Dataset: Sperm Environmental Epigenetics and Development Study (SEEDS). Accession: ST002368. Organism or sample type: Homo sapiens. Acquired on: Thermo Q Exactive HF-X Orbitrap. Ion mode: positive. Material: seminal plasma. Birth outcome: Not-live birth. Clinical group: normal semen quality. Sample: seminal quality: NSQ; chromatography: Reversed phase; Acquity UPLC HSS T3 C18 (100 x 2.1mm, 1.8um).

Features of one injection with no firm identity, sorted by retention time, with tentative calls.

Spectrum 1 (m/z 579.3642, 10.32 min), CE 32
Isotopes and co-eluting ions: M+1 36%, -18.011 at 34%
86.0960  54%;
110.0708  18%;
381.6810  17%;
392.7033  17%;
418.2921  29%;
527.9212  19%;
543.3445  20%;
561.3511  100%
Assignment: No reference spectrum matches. Formula: undetermined. Mass differences fit 2 H2O to 543.3445. Low-mass fragments fit 110.0708 C5H8N3+, 86.0960 C5H12N+.

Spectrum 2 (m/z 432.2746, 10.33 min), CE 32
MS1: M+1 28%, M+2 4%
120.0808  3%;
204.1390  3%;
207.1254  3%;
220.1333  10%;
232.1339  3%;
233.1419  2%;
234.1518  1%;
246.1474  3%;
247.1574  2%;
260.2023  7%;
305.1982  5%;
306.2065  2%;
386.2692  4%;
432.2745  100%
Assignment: Ion formula probably C25H38NO5+.
Annotated peaks: m/z 432.2745 precursor; m/z 386.2692 C24H36NO3+ loss of CH2O2; m/z 306.2065 C18H28NO3+ loss of C7H10O2; m/z 305.1982 C18H27NO3+•; m/z 247.1574 C15H21NO2+•; m/z 233.1419 C14H19NO2+•; m/z 232.1339 C14H18NO2+; m/z 220.1333 C13H18NO2+; m/z 207.1254 C12H17NO2+•; m/z 204.1390 C13H18NO+; m/z 120.0808 C8H10N+

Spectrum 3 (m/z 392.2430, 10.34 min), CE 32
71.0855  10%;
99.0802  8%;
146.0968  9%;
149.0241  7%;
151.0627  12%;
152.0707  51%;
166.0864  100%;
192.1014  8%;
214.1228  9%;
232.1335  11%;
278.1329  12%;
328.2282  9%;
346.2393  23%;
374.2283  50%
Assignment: C22H34NO5+; most likely C22H33NO5 as [M+H]+. No structure assigned. The spectrum may be mixed.
Annotated peaks: m/z 346.2393 C21H32NO3+ loss of CH2O2; m/z 328.2282 C21H30NO2+ loss of CH2O2 + H2O; m/z 232.1335 C14H18NO2+ loss of C8H16O3; m/z 214.1228 C14H16NO+ loss of C8H18O4; m/z 192.1014 C11H14NO2+; m/z 166.0864 C9H12NO2+; m/z 152.0707 C8H10NO2+; m/z 151.0627 C8H9NO2+•; m/z 149.0241 C8H5O3+; m/z 146.0968 C10H12N+; m/z 99.0802 C6H11O+; m/z 71.0855 C5H11+

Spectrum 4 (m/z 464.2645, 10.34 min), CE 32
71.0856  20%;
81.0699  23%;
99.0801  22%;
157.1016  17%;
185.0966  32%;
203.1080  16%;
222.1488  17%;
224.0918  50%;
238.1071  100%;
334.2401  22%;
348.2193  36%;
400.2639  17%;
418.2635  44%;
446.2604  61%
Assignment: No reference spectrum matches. Formula: undetermined. Low-mass fragments fit 157.1016 C12H13+, 81.0699 C6H9+, 71.0856 C5H11+. The spectrum may be mixed.

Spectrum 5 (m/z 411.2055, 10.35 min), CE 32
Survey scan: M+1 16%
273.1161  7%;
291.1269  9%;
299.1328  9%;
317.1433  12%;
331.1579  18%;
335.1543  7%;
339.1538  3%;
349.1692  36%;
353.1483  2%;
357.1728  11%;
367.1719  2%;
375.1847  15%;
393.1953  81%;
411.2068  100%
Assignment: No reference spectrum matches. Formula: undetermined. Mass differences fit H2O to 393.1953, 2 H2O to 375.1847, 3 H2O to 357.1728.

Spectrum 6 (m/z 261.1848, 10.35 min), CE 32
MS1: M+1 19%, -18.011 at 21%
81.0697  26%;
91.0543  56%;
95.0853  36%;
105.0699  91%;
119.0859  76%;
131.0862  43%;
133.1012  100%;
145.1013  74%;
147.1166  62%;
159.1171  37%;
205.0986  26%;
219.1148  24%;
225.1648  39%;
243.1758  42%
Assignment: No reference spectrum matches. Ranked ion formulas (unconfirmed): C17H25O2+ (78% of fragment height). If C17H25O2+: peaks explained: 225.1648 C17H21+, 159.1171 C12H15+, 147.1166 C11H15+, 145.1013 C11H13+, 133.1012 C10H13+, 131.0862 C10H11+, 119.0859 C9H11+, 105.0699 C8H9+, 95.0853 C7H11+, 91.0543 C7H7+, 81.0697 C6H9+. Mass differences fit 2 H2O to 225.1648.

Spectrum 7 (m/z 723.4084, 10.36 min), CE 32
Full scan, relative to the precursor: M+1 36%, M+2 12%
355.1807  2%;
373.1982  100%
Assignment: Ion formula probably C40H60NaO10+.
Annotated peaks: m/z 373.1982 C20H30NaO5+

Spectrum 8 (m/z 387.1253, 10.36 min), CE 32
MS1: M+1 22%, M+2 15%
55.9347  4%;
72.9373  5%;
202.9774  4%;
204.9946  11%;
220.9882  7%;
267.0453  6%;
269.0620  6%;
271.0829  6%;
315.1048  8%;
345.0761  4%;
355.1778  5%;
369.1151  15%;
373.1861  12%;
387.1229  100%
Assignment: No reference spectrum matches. Formula: undetermined. Mass differences fit H2O to 369.1151.

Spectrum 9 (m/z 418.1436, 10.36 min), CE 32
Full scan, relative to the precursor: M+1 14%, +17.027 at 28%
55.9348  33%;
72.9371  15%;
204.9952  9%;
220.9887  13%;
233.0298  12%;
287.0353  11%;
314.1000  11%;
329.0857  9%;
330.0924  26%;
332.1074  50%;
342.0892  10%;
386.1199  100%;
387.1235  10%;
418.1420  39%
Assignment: Likely iron adduct ion: FeC18H33NO4Cl+.

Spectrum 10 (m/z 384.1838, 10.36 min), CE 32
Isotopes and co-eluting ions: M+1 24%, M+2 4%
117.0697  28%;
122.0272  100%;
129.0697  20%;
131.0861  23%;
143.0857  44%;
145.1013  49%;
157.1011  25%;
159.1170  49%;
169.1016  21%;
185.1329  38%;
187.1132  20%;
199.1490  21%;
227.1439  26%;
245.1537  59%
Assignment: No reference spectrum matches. Ranked ion formulas (unconfirmed): C19H30NO5S+ (89% of fragment height). If right, neutral C19H29NO5S, [M+H]+. If C19H30NO5S+: fragment formulas: 245.1537 C16H21O2+, 227.1439 C16H19O+, 199.1490 C15H19+, 185.1329 C14H17+, 169.1016 C13H13+, 159.1170 C12H15+, 157.1011 C12H13+, 145.1013 C11H13+, 143.0857 C11H11+, 131.0861 C10H11+, 129.0697 C10H9+, 122.0272 C3H8NO2S+, 117.0697 C9H9+.

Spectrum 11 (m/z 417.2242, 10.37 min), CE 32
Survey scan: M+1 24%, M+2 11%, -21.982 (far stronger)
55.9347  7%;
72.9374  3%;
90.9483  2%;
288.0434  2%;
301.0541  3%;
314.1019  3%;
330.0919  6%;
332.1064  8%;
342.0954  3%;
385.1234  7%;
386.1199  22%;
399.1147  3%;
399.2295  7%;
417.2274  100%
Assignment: Ion formula probably C22H34NaO6+. This scan alone may not settle the call.

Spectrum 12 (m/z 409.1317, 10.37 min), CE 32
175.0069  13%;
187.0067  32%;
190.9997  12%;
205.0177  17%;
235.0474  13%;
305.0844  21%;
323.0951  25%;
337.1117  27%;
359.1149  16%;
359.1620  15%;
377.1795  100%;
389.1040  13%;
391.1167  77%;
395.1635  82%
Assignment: Likely calcium adduct ion: CaC14H29N2O7S+. The spectrum may be mixed.

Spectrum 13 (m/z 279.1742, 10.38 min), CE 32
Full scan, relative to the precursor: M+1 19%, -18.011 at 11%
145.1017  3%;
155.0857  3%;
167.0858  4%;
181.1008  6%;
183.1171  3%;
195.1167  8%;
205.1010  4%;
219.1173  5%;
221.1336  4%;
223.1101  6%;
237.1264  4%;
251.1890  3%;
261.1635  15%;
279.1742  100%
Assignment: Tentatively the lipid FA 20:8 (C20H24O2, [M+H-H2O]+).
Annotated peaks: m/z 279.1742 precursor; m/z 261.1635 C20H21+ loss of H2O; m/z 221.1336 C17H17+ loss of C3H6O; m/z 219.1173 C17H15+ loss of C3H8O; m/z 205.1010 C16H13+ loss of C4H10O; m/z 195.1167 C15H15+ loss of C5H8O; m/z 183.1171 C14H15+ loss of C6H8O; m/z 181.1008 C14H13+ loss of C6H10O; m/z 167.0858 C13H11+ loss of C7H12O; m/z 155.0857 C12H11+ loss of C8H12O; m/z 145.1017 C11H13+ loss of C9H10O

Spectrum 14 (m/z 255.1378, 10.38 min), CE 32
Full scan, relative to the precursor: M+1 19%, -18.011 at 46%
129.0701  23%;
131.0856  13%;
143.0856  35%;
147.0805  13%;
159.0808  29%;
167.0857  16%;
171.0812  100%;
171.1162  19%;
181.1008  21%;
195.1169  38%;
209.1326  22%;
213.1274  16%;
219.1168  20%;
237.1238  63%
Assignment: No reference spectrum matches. Formula: undetermined. Mass differences fit 2 H2O to 219.1168, C2H2O to 213.1274, CH2O2 to 209.1326, C2H4O2 to 195.1169. Low-mass fragments fit 143.0856 C11H11+, 131.0856 C10H11+, 129.0701 C10H9+.

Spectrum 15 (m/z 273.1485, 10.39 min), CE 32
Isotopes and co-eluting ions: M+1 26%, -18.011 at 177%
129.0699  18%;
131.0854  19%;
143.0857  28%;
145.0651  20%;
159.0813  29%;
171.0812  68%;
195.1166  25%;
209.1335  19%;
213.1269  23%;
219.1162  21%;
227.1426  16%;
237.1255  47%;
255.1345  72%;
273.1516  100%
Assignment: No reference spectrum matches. Formula: undetermined. Mass differences fit CH2O2 to 227.1426, 3 H2O to 219.1162, C2H4O2 to 213.1269, CH2O2 + H2O to 209.1335. Low-mass fragments fit 143.0857 C11H11+, 131.0854 C10H11+, 129.0699 C10H9+.

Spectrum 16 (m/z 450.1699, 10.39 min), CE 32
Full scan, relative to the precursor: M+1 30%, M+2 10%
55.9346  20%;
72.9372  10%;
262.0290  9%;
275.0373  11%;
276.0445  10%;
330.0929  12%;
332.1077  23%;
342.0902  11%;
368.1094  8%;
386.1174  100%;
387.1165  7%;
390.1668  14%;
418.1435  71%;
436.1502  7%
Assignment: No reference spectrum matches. Ranked ion formulas (unconfirmed): C21H28N3O6S+ (68% of fragment height). Mass differences fit CH4O to 418.1435.

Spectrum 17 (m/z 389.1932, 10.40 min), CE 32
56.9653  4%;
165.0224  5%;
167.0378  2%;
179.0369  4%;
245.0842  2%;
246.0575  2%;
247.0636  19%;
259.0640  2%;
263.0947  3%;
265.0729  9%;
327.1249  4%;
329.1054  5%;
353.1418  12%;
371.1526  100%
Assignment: Ion formula probably C20H30NaO6+. Another ion of the same compound would help confirm this. The spectrum may be mixed.

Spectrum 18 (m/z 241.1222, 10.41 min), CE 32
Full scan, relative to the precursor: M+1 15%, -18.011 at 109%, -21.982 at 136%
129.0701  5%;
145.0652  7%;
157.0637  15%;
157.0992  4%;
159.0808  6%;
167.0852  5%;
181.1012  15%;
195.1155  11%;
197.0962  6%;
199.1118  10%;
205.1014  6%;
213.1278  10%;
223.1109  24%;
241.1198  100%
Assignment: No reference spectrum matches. Formula: undetermined. Mass differences fit H2O to 223.1109, CO to 213.1278, C2H2O to 199.1118, C2H4O2 to 181.1012. Low-mass fragments fit 129.0701 C10H9+.

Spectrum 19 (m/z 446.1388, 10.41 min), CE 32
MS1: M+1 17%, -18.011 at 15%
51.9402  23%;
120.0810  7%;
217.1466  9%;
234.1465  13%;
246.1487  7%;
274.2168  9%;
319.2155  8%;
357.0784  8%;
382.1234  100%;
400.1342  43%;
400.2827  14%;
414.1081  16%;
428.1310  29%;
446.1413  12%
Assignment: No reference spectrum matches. Ranked ion formulas (unconfirmed): C19H29NO7PS+ (75% of fragment height). Mass differences fit CH2O2 to 400.1342, CH2O2 + H2O to 382.1234. Low-mass fragments fit 120.0810 C8H10N+.

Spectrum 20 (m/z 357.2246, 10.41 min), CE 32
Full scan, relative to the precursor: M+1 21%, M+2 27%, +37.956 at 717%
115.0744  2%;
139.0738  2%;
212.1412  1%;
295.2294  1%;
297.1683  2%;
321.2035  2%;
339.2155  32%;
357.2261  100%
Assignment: Ion formula probably C17H34NaO6+.
Annotated peaks: m/z 357.2261 precursor; m/z 339.2155 C17H32NaO5+ loss of H2O; m/z 297.1683 C14H26NaO5+ loss of C3H8O; m/z 139.0738 C6H12NaO2+

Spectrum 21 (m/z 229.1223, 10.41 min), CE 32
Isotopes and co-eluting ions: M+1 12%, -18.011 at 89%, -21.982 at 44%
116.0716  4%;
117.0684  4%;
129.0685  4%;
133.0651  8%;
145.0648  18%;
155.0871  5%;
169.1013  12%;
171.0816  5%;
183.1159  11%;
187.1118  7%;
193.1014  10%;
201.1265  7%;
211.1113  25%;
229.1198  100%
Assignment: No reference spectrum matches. Formula: undetermined. Mass differences fit H2O to 211.1113, 2 H2O to 193.1014, CH2O2 to 183.1159, C2H4O2 to 169.1013. Low-mass fragments fit 169.1013 C13H13+.

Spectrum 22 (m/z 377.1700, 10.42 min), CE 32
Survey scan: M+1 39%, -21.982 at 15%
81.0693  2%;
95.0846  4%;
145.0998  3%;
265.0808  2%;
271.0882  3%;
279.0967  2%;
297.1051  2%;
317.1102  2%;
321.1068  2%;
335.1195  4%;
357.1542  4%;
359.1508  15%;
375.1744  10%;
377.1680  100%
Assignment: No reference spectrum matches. Formula: undetermined. Mass differences fit C4H8 to 321.1068.

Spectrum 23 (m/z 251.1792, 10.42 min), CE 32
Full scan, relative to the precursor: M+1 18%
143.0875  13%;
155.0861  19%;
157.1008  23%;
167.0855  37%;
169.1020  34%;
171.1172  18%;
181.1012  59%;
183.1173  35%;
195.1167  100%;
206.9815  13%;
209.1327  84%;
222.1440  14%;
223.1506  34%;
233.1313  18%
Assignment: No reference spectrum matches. Ranked ion formulas (unconfirmed): C19H23+ (53% of fragment height). If C19H23+: fragment formulas: 209.1327 C16H17+, 195.1167 C15H15+, 183.1173 C14H15+, 181.1012 C14H13+, 171.1172 C13H15+, 169.1020 C13H13+, 167.0855 C13H11+, 157.1008 C12H13+, 155.0861 C12H11+. Mass differences fit C3H6 to 209.1327, C4H8 to 195.1167, C5H8 to 183.1173.

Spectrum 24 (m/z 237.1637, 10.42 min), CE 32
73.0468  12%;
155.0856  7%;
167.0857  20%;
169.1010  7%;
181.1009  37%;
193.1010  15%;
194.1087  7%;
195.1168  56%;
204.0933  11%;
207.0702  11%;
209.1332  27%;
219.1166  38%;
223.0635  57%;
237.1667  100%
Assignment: Composition C18H21+; not identified further. The spectrum may be mixed.
Annotated peaks: m/z 237.1667 precursor; m/z 209.1332 C16H17+ loss of C2H4; m/z 195.1168 C15H15+ loss of C3H6; m/z 194.1087 C15H14+•; m/z 193.1010 C15H13+ loss of C3H8; m/z 181.1009 C14H13+ loss of C4H8; m/z 169.1010 C13H13+ loss of C5H8; m/z 167.0857 C13H11+ loss of C5H10; m/z 155.0856 C12H11+ loss of C6H10

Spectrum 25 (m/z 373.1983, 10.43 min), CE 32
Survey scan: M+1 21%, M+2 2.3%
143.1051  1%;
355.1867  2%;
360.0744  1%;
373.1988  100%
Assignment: Composition C20H30NaO5+; not identified further.

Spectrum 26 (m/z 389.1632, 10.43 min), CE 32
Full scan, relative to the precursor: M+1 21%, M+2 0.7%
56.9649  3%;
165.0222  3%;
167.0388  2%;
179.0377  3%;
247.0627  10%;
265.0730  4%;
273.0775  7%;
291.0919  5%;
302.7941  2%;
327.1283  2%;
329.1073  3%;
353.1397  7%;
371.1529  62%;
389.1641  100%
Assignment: Reads as metal adduct ion.

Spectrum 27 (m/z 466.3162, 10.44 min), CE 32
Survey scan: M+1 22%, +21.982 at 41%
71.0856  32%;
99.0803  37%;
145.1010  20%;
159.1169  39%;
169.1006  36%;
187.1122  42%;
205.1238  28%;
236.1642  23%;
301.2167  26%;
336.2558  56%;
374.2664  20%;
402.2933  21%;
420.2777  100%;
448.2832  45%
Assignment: Composition C26H44NO6+; not identified further. This scan alone may not settle the call.
Annotated peaks: m/z 448.2832 C26H40O6+•; m/z 301.2167 C20H29O2+ loss of C6H15NO4; m/z 236.1642 C14H22NO2+; m/z 187.1122 C13H15O+; m/z 169.1006 C13H13+; m/z 159.1169 C12H15+; m/z 145.1010 C11H13+; m/z 99.0803 C6H11O+; m/z 71.0856 C5H11+

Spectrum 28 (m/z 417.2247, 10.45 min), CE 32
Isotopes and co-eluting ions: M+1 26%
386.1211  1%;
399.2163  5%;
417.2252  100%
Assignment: Ion formula probably C22H34NaO6+.

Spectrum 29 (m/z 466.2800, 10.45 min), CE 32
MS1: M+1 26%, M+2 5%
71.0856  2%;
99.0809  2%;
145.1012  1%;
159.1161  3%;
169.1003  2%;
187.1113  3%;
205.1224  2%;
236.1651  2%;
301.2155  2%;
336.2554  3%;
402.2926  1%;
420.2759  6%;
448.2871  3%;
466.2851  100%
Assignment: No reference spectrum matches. Formula: undetermined. Mass differences fit CH2O2 to 420.2759. Low-mass fragments fit 145.1012 C11H13+, 99.0809 C6H11O+, 71.0856 C5H11+.
